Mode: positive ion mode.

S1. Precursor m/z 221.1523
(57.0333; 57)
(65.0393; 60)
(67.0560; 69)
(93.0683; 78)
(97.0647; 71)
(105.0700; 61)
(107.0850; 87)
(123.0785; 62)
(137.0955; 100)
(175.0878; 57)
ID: Low-mass fragments fit 137.0955 C9H13O+, 107.0850 C8H11+, 105.0700 C8H9+, 97.0647 C6H9O+, 57.0333 C3H5O+.

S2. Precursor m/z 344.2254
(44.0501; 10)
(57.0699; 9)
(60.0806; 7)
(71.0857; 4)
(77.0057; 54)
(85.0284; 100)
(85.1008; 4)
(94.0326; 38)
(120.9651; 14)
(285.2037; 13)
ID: Low-mass fragments fit 85.0284 C4H5O2+, 60.0806 C3H10N+, 57.0699 C4H9+. Possible markers: 85.0284 (the acylcarnitine marker).

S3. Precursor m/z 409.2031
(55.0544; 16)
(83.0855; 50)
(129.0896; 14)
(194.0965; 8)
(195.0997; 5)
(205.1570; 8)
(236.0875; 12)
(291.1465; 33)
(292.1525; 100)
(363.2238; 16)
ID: Low-mass fragments fit 83.0855 C6H11+, 55.0544 C4H7+.

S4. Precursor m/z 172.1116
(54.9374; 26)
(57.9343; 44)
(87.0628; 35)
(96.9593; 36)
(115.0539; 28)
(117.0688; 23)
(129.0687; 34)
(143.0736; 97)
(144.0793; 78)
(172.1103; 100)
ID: Neutral losses: C2H4 to 144.0793. Low-mass fragments fit 115.0539 C9H7+.

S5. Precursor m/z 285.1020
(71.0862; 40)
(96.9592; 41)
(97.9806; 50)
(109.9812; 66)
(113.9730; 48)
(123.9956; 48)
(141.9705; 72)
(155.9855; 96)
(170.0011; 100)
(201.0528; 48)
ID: Unknown.

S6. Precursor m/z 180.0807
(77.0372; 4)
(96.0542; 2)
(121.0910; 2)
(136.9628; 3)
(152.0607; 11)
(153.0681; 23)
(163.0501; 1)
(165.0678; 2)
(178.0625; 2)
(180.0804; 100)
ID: Composition C13H10N+; not identified further.

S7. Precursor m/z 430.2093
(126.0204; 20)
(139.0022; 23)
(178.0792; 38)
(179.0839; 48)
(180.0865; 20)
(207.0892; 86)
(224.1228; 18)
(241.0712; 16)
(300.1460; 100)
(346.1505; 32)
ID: No confident match or formula.

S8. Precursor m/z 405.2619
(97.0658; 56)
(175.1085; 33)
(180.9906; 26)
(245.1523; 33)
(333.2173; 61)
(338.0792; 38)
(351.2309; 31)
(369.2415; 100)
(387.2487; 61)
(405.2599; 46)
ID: Neutral losses: 3 H2O to 351.2309.

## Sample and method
Sample origin: Homo sapiens
Acquired on: 6545 Q-TOF LC/MS
Project: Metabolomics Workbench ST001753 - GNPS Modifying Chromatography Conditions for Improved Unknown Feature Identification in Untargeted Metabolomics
Keywords: GNPS
Repository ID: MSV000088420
